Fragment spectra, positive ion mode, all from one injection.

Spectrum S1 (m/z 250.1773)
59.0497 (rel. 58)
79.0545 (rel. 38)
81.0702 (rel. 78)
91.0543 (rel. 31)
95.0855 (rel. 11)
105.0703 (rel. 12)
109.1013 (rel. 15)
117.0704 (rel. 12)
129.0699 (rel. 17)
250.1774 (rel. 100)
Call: Ion C13H25NNaO2+, likely [M+Na]+ of C13H25NO2; structure open. Another ion of the same compound would help confirm this. tR 259 s.
Assigned peaks: 59.0497 = C3H7O+ loss of C10H18NNaO | 79.0545 = C6H7+ loss of C7H18NNaO2 | 81.0702 = C6H9+ loss of C7H16NNaO2 | 91.0543 = C7H7+ loss of C6H18NNaO2 | 95.0855 = C7H11+ loss of C6H14NNaO2 | 105.0703 = C8H9+ loss of C5H16NNaO2 | 109.1013 = C8H13+ loss of C5H12NNaO2 | 117.0704 = C9H9+ loss of C4H16NNaO2 | 250.1774 = C13H25NNaO2+ (precursor)

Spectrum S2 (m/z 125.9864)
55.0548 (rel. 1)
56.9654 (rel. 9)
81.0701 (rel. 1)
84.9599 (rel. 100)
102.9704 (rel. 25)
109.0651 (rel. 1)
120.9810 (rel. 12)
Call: Probably not a sample metabolite as such: calcium adduct ion, CaC3H4NO2+. tR 256 s.

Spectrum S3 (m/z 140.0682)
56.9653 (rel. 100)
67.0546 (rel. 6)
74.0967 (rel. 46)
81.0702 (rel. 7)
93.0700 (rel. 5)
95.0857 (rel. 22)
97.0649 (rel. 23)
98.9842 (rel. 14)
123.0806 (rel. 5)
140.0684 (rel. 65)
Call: Tentative composition C5H11NNaO2+. The call may need more than this one scan. Much of the strong signal is not assigned to this ion. tR 265 s.

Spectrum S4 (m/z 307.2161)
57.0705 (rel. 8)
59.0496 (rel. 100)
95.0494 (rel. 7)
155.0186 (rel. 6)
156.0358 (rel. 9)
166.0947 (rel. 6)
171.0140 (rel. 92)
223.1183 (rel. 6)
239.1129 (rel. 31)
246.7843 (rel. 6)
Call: Fragments with one fitting formula: 59.0496 C3H7O+, 57.0705 C4H9+. tR 264 s.

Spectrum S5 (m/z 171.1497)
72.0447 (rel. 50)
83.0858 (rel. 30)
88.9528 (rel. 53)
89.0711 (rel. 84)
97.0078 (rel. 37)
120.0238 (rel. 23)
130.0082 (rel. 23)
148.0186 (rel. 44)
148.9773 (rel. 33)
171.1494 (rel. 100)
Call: Ion C9H19N2O+, likely [M+H]+ of C9H18N2O; structure open. tR 259 s.

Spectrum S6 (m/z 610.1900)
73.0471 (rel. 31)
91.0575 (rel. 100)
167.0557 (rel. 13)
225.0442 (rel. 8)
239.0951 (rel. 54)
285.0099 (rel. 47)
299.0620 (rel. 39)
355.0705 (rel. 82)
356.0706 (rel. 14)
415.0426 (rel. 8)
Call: Reads as siloxane background ion. tR 263 s.

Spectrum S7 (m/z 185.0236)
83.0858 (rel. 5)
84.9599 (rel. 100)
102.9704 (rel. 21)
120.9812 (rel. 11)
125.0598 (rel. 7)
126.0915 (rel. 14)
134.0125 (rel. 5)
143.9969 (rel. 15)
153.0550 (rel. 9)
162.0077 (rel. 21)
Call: Probably not a sample metabolite as such: calcium adduct ion, CaC5H9N2O3+. tR 260 s.

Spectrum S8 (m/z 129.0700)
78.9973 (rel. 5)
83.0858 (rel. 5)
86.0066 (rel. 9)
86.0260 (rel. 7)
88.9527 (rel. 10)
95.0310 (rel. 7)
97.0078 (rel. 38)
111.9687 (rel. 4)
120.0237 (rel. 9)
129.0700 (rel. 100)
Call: Tentative composition C10H9+. tR 259 s.

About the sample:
Sample origin: Homo sapiens
Instrument: Q Exactive
Study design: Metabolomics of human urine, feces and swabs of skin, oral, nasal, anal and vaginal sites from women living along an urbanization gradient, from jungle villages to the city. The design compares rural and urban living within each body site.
Run type: standard
Material: standard mix of compounds
Method: C18 positive ESI, Q Exactive
Project: Amerindians UrbanizationGradient
Keywords: feces, urine, skin, urban
